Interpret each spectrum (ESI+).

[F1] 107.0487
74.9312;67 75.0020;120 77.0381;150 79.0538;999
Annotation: Tentative composition C7H7O+. Estimated probability 0.81. RT = 4.2 min.
Peak formulas, by exact mass: 79.0538: C6H7+ (loss of CO); 77.0381: C6H5+ (loss of CH2O)

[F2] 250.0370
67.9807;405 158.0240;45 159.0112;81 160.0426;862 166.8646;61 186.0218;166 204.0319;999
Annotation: Tentative composition C8H12NO6S+. Estimated probability 0.50. RT = 4.2 min.
Peak formulas, by exact mass: 204.0319: C7H10NO4S+ (loss of CH2O2); 186.0218: C7H8NO3S+ (loss of CH2O2 + H2O); 160.0426: C6H10NO2S+ (loss of C2H2O4); 159.0112: C6H7O3S+ (loss of C2H5NO3)

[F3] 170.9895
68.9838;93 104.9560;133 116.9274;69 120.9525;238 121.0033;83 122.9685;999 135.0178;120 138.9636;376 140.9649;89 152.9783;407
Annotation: Reads as inorganic or metal-containing ion. Estimated probability 0.80. RT = 4.2 min

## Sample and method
Organism or sample type: Mus musculus
Instrument: 6545 Q-TOF LC/MS
Study design: Bronchoalveolar lavage fluid from mice with or without induced acute respiratory distress syndrome (ARDS) was profiled by untargeted LC-MS/MS. ARDS mice received sham, LPS, or engineered extracellular vesicles (IL4 or IL10) treatments, compared with healthy controls.
Material: bronchoalveolar lavage fluid
Latitude and longitude as deposited: 40.00 N, 83.02 W
Health: healthy
Extract: chloroform-methanol-water (1:3:1)
Treatment: no ARDS, untreated
Dataset: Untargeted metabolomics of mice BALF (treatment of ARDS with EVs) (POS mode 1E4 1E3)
